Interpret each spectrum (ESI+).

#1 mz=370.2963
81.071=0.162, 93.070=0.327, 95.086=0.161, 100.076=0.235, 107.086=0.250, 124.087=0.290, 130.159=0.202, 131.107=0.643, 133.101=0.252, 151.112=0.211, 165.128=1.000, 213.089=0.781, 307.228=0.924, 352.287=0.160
Losses from the precursor: H2O to 352.287. By mass alone: 151.112 C10H15O+, 133.101 C10H13+, 130.159 C8H20N+, 124.087 C6H10N3+, 107.086 C8H11+, 100.076 C5H10NO+, 95.086 C7H11+, 93.070 C7H9+, 81.071 C6H9+. RT = 350 s

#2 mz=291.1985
81.071=0.038, 85.065=0.049 (C5H9O+), 85.102=0.071 (C6H13+), 89.060=0.160, 109.102=0.036, 119.086=0.039, 151.096=0.064, 171.117=0.039, 179.107=0.090 (C11H15O2+), 207.139=0.037, 233.154=0.037, 249.185=1.000 (C16H25O2+), 273.186=0.085 (C18H25O2+), 291.196=0.385 (C18H27O3+ (precursor))
Best ion formula, uncertain: C18H27O3+. RT = 353 s

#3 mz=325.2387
81.071=0.036, 93.070=0.032, 95.086=0.033, 99.081=0.090 (C6H11O+), 109.065=0.033, 131.107=0.197 (C7H15O2+), 165.128=1.000 (C11H17O+), 191.143=0.047 (C13H19O+), 209.117=0.133 (C12H17O3+), 213.089=0.135, 237.112=0.090, 275.201=0.040, 289.216=0.041, 307.227=0.187 (C19H31O3+)
Best ion formula, uncertain: C19H33O4+. RT = 351 s

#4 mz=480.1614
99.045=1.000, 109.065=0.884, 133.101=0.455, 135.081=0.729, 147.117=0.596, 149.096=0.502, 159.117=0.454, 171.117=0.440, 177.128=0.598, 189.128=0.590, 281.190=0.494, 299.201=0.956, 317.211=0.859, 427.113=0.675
By mass alone: 171.117 C13H15+, 159.117 C12H15+, 147.117 C11H15+, 133.101 C10H13+, 109.065 C7H9O+, 99.045 C5H7O2+. RT = 351 s

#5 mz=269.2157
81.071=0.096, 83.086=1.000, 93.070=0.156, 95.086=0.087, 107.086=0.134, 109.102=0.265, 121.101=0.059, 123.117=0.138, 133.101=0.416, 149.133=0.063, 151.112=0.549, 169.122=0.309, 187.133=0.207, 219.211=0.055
Not annotated. RT = 342 s

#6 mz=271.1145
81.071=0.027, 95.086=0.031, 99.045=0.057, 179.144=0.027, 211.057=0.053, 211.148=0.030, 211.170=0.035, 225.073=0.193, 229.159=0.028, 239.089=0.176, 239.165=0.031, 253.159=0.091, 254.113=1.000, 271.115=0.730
Tentative formulas, best first: C17H19OS+ (55% of fragment height). Losses from the precursor: CH4O to 239.089, C2H6O to 225.073. By mass alone: 99.045 C5H7O2+. RT = 350 s

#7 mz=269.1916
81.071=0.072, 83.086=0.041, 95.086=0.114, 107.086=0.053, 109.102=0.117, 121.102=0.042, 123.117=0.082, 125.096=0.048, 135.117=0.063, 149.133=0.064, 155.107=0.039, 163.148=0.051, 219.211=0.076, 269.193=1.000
By mass alone: 149.133 C11H17+, 135.117 C10H15+, 125.096 C8H13O+, 123.117 C9H15+, 121.102 C9H13+, 109.102 C8H13+, 107.086 C8H11+, 95.086 C7H11+, 83.086 C6H11+, 81.071 C6H9+. RT = 355 s

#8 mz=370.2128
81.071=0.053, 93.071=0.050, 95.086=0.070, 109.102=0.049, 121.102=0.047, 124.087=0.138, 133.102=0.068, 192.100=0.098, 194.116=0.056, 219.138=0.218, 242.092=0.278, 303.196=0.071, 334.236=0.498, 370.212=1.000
Losses from the precursor: HCl to 334.236. By mass alone: 133.102 C10H13+, 124.087 C6H10N3+, 121.102 C9H13+, 109.102 C8H13+, 95.086 C7H11+, 93.071 C7H9+, 81.071 C6H9+. RT = 343 s

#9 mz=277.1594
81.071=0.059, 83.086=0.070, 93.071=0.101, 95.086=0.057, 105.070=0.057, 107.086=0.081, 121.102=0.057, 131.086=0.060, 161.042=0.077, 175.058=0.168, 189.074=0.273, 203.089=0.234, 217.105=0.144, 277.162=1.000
By mass alone: 131.086 C10H11+, 107.086 C8H11+, 105.070 C8H9+, 95.086 C7H11+, 93.071 C7H9+, 83.086 C6H11+, 81.071 C6H9+. RT = 343 s

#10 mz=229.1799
81.071=0.231 (C6H9+), 95.086=0.637 (C7H11+), 97.102=0.154 (C7H13+), 107.086=0.212 (C8H11+), 109.102=0.250 (C8H13+), 119.086=0.122 (C9H11+), 130.159=1.000, 133.101=0.087 (C10H13+), 151.148=0.306 (C11H19+), 161.133=0.474 (C12H17+), 169.159=0.106 (C11H21O+), 179.143=0.096 (C12H19O+), 197.154=0.120 (C12H21O2+), 215.164=0.771 (C12H23O3+)
Likely formula C13H24O3 ([M+H]+, ion C13H25O3+). RT = 342 s

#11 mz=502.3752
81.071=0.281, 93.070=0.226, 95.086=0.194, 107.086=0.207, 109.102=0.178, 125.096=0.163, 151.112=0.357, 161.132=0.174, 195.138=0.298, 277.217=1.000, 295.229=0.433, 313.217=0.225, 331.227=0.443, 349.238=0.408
By mass alone: 161.132 C12H17+, 109.102 C8H13+, 107.086 C8H11+, 95.086 C7H11+, 93.070 C7H9+, 81.071 C6H9+. RT = 353 s

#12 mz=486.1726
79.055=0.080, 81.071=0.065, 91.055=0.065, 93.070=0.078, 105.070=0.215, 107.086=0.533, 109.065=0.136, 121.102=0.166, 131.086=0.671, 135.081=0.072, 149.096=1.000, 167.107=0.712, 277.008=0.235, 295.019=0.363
Tentative formulas, best first: C20H28N3O11+ (97% of fragment height). If right, neutral C20H27N3O11, [M+H]+. Assuming C20H28N3O11+: main product ions: 167.107 C10H15O2+, 149.096 C10H13O+, 135.081 C9H11O+, 131.086 C10H11+, 121.102 C9H13+, 109.065 C7H9O+, 107.086 C8H11+, 105.070 C8H9+, 93.070 C7H9+, 91.055 C7H7+, 81.071 C6H9+, 79.055 C6H7+. RT = 339 s

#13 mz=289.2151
81.070=0.105 (C6H9+), 85.065=1.000 (C5H9O+), 95.086=0.171 (C7H11+), 109.102=0.238 (C8H13+), 161.041=0.106, 161.132=0.134, 175.058=0.175, 187.111=0.107, 189.072=0.119, 215.088=0.118, 215.144=0.132 (C15H19O+), 271.169=0.154, 271.204=0.481, 289.212=0.481
Best ion formula, uncertain: C19H29O2+. A better scan would help confirm this. RT = 358 s

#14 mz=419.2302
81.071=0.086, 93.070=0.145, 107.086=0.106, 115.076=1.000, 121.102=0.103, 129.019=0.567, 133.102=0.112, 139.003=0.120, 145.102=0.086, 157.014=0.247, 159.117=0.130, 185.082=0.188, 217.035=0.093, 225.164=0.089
By mass alone: 159.117 C12H15+, 145.102 C11H13+, 133.102 C10H13+, 121.102 C9H13+, 115.076 C6H11O2+, 107.086 C8H11+, 93.070 C7H9+, 81.071 C6H9+. RT = 339 s

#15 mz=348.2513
79.055=0.131 (C6H7+), 81.071=0.179 (C6H9+), 93.070=0.233 (C7H9+), 95.086=0.113 (C7H11+), 109.102=0.089 (C8H13+), 121.102=0.231 (C9H13+), 153.127=0.109 (C10H17O+), 157.078=0.187, 203.084=0.223, 220.110=0.230, 221.094=0.502, 277.216=0.264 (C16H30NaO2+), 294.242=0.149 (C16H33NNaO2+), 348.252=1.000 (C19H35NNaO3+ (precursor))
The ion is C19H35NNaO3+. Another ion of the same compound would help confirm this. RT = 343 s

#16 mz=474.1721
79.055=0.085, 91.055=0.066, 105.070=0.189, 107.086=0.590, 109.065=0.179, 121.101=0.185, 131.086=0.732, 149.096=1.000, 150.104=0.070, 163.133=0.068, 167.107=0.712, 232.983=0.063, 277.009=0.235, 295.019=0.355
Tentative formulas, best first: C19H28N3O11+ (97% of fragment height). By mass alone: 163.133 C8H19O3+, 131.086 C10H11+, 121.101 C9H13+, 109.065 C7H9O+, 107.086 C8H11+, 105.070 C8H9+, 91.055 C7H7+, 79.055 C6H7+. RT = 356 s

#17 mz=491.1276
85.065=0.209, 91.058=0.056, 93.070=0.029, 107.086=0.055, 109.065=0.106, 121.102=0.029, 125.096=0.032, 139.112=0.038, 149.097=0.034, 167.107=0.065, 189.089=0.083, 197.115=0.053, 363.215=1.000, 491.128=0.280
By mass alone: 109.065 C7H9O+, 107.086 C8H11+, 85.065 C5H9O+. RT = 338 s

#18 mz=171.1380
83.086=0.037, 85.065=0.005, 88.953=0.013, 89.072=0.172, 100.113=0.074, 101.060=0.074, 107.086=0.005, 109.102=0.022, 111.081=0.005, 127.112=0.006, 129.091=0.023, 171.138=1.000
Likely formula C10H18O2 ([M+H]+, ion C10H19O2+). RT = 341 s

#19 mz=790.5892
81.070=0.035, 87.045=0.048 (C4H7O2+), 97.065=0.046 (C6H9O+), 99.081=0.095 (C6H11O+), 101.097=0.086 (C6H13O+), 115.076=0.260 (C6H11O2+), 117.091=1.000 (C6H13O2+), 157.122=0.046 (C9H17O2+), 175.133=0.282 (C9H19O3+), 233.175=0.161 (C12H25O4+), 251.186=0.040, 256.245=0.035, 291.218=0.046 (C15H31O5+), 448.826=0.032
[M+NH4]+ of C39H80O14, probably CC(O)COC(C)COC(C)COC(C)COC(C)COC(C)COC(C)COC(C)COC(C)COC(C)COC(C)COC(C)COC(C)CO. RT = 349 s.
Candidates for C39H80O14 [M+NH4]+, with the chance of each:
  CC(O)COC(C)COC(C)COC(C)COC(C)COC(C)COC(C)COC(C)COC(C)COC(C)COC(C)COC(C)COC(C)CO: 76%
  not listed: 24%

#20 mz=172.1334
81.070=0.069 (C6H9+), 83.086=0.064 (C6H11+), 85.065=0.029, 89.072=0.028, 91.055=0.043 (C7H7+), 93.071=0.029, 95.086=0.079 (C7H11+), 109.102=1.000 (C8H13+), 111.081=0.040 (C7H11O+), 119.086=0.070 (C9H11+), 130.966=0.063, 137.096=0.063 (C9H13O+), 148.977=0.078, 155.107=0.179 (C9H15O2+)
Likely formula C9H14O2 ([M+NH4]+, ion C9H18NO2+). RT = 359 s

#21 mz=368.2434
81.070=0.043 (C6H9+), 83.050=0.147 (C5H7O+), 84.081=1.000 (C5H10N+), 95.086=0.058 (C7H11+), 100.076=0.355 (C5H10NO+), 101.060=0.263 (C5H9O2+), 107.086=0.051 (C8H11+), 111.045=0.207 (C6H7O2+), 129.056=0.067 (C6H9O3+), 153.091=0.056 (C9H13O2+), 159.116=0.051, 196.170=0.186 (C12H22NO+), 350.257=0.047, 368.244=0.323 (C20H34NO5+ (precursor))
Best ion formula, uncertain: C20H34NO5+. RT = 344 s

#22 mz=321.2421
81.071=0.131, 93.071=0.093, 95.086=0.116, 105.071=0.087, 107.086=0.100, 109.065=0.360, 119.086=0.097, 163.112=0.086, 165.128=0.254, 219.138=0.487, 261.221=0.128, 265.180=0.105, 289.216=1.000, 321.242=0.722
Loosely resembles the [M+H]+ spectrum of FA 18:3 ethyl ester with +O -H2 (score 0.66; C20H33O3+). Tentative formulas, best first: C20H33O3+ (95% of fragment height). Assuming C20H33O3+: main product ions: 289.216 C19H29O2+, 265.180 C16H25O3+, 219.138 C14H19O2+, 165.128 C11H17O+, 163.112 C11H15O+, 119.086 C9H11+, 109.065 C7H9O+, 107.086 C8H11+, 105.071 C8H9+, 95.086 C7H11+, 93.071 C7H9+, 81.071 C6H9+. Losses from the precursor: CH4O to 289.216, C4H8 to 265.180, C2H4O2 to 261.221. RT = 347 s

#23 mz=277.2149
81.070=0.239 (C6H9+), 93.071=0.375 (C7H9+), 95.086=0.242 (C7H11+), 105.070=0.425 (C8H9+), 107.086=0.349 (C8H11+), 131.086=0.349 (C10H11+), 135.117=0.239 (C10H15+), 149.096=0.238 (C10H13O+), 161.042=0.510, 175.058=0.865, 189.074=0.979, 203.089=1.000, 217.105=0.638, 277.216=0.559 (C18H29O2+ (precursor))
The ion is C18H29O2+. RT = 358 s

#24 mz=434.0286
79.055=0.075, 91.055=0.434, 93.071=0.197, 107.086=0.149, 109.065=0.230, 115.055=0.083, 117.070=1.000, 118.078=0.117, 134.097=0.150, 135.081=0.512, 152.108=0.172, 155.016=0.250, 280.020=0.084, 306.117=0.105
By mass alone: 152.108 C9H14NO+, 134.097 C9H12N+, 117.070 C9H9+, 115.055 C9H7+, 109.065 C7H9O+, 107.086 C8H11+, 93.071 C7H9+, 91.055 C7H7+, 79.055 C6H7+. Commonly read as 91.055 (benzyl or tropylium), though other structures fit. RT = 359 s

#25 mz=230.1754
82.066=0.017 (C5H8N+), 95.086=0.008, 100.076=0.068 (C5H10NO+), 107.061=0.014, 124.087=0.097, 130.123=0.125 (C7H16NO+), 148.087=0.038, 149.082=0.020, 156.139=0.430 (C9H18NO+), 174.113=0.044 (C8H16NO3+), 174.149=0.007, 189.114=0.028, 190.892=0.007, 230.176=1.000 (C12H24NO3+ (precursor))
Likely formula C12H23NO3 ([M+H]+, ion C12H24NO3+). RT = 355 s.
Candidates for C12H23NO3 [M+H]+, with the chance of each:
  Icaridin, CCC(C)OC(=O)N1CCCCC1CCO: 23%
  2-(2,3-dimethylpentanoylamino)-3-methylbutanoic acid, CCC(C)C(C)C(=O)NC(C(=O)O)C(C)C: 4%
  not listed: 73%

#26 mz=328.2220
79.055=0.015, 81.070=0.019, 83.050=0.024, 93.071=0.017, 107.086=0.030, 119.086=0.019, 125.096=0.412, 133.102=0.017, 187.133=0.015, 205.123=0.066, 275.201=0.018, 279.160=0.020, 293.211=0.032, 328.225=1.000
By mass alone: 125.096 C8H13O+, 107.086 C8H11+, 83.050 C5H7O+. RT = 335 s

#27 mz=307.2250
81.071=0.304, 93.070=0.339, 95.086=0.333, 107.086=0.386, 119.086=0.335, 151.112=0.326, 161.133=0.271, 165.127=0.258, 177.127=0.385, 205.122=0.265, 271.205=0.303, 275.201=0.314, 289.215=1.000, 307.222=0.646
Losses from the precursor: H2O to 289.215, 2 H2O to 271.205. By mass alone: 107.086 C8H11+, 95.086 C7H11+, 93.070 C7H9+, 81.071 C6H9+. RT = 347 s

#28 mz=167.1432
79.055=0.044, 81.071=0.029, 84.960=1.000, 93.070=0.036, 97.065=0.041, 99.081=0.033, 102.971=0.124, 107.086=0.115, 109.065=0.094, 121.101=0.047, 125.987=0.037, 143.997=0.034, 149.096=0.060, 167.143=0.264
Likely formula C11H18O ([M+H]+, ion C11H19O+). Much of the strong signal is not assigned to this ion. RT = 345 s

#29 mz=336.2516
81.019=1.000, 94.027=0.328 (C3H5NNaO+), 108.042=0.090 (C4H7NNaO+), 122.058=0.090 (C5H9NNaO+), 136.074=0.107 (C6H11NNaO+), 164.106=0.058 (C8H15NNaO+), 165.113=0.305, 180.100=0.120 (C8H15NNaO2+), 194.115=0.174 (C9H17NNaO2+), 220.131=0.066, 247.957=0.253, 304.019=0.066, 318.241=0.163 (C18H33NNaO2+), 336.254=0.190 (C18H35NNaO3+ (precursor))
Likely formula C18H35NO3 ([M+Na]+, ion C18H35NNaO3+). RT = 358 s

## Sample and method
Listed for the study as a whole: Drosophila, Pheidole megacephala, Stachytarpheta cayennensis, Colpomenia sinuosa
Instrument: Q Exactive
Sample: extract: methanol (100%); method: C18 reverse phase, positive mode, Q Exactive; latitude and longitude as deposited: 21.64 N, 158.07 W; material: seawater dissolved organic matter
Dataset: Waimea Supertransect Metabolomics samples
